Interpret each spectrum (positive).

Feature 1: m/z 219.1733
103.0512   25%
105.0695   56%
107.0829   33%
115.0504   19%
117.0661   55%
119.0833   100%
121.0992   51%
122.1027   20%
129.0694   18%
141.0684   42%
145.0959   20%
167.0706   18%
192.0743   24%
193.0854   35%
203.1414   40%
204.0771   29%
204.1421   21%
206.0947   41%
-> Small ions: 105.0695 C8H9+. RT = 1353 s

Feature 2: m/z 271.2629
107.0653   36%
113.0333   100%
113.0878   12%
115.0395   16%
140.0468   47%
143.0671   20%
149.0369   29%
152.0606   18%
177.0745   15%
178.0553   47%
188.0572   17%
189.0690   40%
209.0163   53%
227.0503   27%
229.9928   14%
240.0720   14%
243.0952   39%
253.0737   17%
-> Unassigned. RT = 1363 s

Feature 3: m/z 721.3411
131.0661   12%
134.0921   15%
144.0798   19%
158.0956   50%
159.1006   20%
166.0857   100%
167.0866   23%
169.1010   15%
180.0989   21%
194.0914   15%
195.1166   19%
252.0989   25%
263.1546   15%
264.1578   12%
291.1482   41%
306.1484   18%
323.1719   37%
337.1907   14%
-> Small ions: 169.1010 C13H13+, 166.0857 C9H12NO2+, 158.0956 C11H12N+, 144.0798 C10H10N+. RT = 1362 s

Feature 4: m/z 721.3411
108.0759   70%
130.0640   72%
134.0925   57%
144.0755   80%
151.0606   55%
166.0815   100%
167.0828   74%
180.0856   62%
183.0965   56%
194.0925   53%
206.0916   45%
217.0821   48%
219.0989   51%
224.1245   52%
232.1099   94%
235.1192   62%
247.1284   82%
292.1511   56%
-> Small ions: 151.0606 C6H7N4O+. RT = 1342 s

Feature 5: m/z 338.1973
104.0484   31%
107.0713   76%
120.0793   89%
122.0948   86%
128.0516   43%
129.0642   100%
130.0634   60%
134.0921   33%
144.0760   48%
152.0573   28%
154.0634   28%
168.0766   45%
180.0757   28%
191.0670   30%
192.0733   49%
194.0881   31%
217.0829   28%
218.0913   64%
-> No confident match or formula. RT = 1344 s

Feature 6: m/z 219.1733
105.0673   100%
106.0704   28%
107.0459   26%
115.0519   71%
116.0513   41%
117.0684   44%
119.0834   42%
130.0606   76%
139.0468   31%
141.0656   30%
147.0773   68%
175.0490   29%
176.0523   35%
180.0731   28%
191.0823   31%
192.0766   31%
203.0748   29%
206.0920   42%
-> No confident match or formula. RT = 1358 s

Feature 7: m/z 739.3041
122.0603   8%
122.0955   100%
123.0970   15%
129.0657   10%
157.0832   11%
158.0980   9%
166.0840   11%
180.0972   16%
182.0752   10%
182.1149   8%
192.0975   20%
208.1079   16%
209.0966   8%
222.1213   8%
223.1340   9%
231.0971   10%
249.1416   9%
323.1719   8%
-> Small ions: 129.0657 C5H9N2O2+, 122.0955 C8H12N+. RT = 1357 s

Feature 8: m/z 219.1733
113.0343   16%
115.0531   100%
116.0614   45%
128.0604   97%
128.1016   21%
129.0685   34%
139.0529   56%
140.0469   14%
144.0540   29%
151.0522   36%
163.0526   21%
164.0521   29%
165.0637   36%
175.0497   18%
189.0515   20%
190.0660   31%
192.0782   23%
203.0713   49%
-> Unknown. RT = 1354 s

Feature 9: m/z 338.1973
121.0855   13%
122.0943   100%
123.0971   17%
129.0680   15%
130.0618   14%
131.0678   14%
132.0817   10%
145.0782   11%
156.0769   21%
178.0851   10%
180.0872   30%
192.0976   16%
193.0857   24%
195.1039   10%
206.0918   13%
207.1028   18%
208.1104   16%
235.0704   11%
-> Small ions: 121.0855 C5H13O3+. RT = 1348 s

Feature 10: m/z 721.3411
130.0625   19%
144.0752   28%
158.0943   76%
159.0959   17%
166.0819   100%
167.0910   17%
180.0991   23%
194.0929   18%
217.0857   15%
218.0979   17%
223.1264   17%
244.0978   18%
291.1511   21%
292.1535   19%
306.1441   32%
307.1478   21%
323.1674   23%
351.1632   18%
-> Small ions: 167.0910 C6H15O5+. RT = 1341 s

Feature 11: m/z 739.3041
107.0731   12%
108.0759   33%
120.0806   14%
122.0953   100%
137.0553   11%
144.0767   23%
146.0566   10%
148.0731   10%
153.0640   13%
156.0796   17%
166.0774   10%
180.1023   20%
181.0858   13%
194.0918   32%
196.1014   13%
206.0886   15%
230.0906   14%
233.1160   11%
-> Formula candidates: C31H44FN8O12+ (score 0.86, explains 100%). If right, neutral C31H43FN8O12, [M+H]+. If C31H44FN8O12+: peaks explained: 233.1160 C14H17O3+, 194.0918 C9H12N3O2+, 180.1023 C7H15FNO3+, 166.0774 C8H9FN3+, 156.0796 C11H10N+, 144.0767 C5H10N3O2+, 137.0553 C3H9N2O4+, 122.0953 C8H12N+. RT = 1364 s

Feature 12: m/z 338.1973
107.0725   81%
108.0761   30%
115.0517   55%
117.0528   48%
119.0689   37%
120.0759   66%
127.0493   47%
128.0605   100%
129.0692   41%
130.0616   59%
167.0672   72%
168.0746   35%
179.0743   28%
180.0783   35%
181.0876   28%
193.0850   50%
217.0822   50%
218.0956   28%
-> Small ions: 129.0692 C10H9+, 127.0493 C5H7N2O2+. RT = 1349 s

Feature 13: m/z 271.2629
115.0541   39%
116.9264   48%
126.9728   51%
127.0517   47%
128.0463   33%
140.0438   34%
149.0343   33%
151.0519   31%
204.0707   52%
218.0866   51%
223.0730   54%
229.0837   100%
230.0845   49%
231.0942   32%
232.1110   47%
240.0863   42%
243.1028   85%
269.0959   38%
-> Not annotated. RT = 1343 s

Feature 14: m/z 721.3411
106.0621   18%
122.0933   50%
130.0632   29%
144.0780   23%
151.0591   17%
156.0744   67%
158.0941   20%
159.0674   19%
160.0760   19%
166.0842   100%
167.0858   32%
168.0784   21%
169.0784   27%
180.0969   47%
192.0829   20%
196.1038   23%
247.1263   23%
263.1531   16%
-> Unassigned. RT = 1342 s

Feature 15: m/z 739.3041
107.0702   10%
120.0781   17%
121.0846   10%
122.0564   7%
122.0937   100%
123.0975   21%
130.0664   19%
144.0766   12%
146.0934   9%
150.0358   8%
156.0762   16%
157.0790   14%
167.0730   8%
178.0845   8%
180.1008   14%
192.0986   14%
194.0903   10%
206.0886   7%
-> Small ions: 156.0762 C6H10N3O2+, 144.0766 C5H10N3O2+, 107.0702 C4H11O3+. RT = 1353 s

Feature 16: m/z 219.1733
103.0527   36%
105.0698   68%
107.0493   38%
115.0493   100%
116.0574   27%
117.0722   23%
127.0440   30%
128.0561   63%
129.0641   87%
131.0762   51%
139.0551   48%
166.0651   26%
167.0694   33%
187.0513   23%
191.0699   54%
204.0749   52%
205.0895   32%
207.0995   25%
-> Small ions: 105.0698 C8H9+. RT = 1354 s

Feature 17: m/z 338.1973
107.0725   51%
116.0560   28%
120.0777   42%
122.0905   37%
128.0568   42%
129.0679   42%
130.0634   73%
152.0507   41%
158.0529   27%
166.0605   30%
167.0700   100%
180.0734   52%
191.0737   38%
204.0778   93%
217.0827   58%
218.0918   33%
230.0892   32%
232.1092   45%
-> Small ions: 167.0700 C9H11O3+. RT = 1344 s

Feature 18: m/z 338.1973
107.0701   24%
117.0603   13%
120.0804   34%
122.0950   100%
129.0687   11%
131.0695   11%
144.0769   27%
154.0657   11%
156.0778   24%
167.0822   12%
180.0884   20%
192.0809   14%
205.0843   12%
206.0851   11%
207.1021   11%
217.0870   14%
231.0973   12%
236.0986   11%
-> Small ions: 131.0695 C6H11O3+, 120.0804 C8H10N+, 107.0701 C4H11O3+. Often a marker: 120.0804 (phenylalanine immonium); isomers are possible. RT = 1343 s

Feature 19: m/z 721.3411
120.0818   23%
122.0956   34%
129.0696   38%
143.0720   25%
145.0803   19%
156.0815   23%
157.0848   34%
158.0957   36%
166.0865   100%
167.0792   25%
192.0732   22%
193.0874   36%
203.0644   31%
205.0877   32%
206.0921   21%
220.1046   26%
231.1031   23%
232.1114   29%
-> Small ions: 158.0957 C11H12N+, 129.0696 C10H9+, 122.0956 C8H12N+. RT = 1362 s

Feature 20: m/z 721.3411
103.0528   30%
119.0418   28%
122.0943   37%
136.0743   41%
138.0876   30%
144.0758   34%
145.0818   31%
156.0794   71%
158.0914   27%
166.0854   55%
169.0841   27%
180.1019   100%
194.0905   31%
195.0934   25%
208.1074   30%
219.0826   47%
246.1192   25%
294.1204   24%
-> Small ions: 158.0914 C6H12N3O2+, 144.0758 C5H10N3O2+. RT = 1348 s

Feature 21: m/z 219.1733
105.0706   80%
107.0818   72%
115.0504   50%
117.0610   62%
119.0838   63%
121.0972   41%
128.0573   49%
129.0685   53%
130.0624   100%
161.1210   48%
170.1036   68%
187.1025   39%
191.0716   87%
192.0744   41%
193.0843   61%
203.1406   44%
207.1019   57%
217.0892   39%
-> Not annotated. RT = 1358 s

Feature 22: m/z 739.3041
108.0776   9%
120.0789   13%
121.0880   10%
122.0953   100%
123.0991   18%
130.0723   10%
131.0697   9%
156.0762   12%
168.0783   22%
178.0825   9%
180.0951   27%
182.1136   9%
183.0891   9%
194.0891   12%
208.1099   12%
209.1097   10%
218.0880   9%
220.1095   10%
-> Small ions: 156.0762 C6H10N3O2+, 131.0697 C6H11O3+. RT = 1357 s

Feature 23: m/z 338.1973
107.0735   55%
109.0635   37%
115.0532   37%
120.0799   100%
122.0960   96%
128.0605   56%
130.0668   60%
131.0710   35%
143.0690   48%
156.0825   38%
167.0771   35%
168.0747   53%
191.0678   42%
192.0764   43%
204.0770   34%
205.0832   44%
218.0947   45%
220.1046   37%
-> Small ions: 122.0960 C8H12N+, 120.0799 C8H10N+. Often a marker: 120.0799 (phenylalanine immonium); isomers are possible. RT = 1349 s

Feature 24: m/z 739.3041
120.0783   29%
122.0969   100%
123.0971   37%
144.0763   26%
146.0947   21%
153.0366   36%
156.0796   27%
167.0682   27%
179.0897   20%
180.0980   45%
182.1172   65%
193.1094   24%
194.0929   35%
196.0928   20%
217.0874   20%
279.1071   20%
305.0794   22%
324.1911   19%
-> Small ions: 144.0763 C5H10N3O2+. RT = 1364 s

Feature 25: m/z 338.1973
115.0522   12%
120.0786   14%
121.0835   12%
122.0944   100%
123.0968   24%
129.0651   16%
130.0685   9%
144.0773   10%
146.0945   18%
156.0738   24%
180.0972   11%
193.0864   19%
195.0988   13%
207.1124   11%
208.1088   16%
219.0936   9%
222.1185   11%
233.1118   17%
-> Small ions: 129.0651 C5H9N2O2+. RT = 1368 s

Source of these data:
Organism: Mostuea brunonis
MS platform: Agilent 6530 QTOF
Preparation in this study: Stem alkaloid extract analysed on an Agilent 6530 QTOF.
Extract: alkaloid extract
Method: Agilent 6530 QTOF
Material: stem
Study: Mostuea brunonis stem alkaloid extract
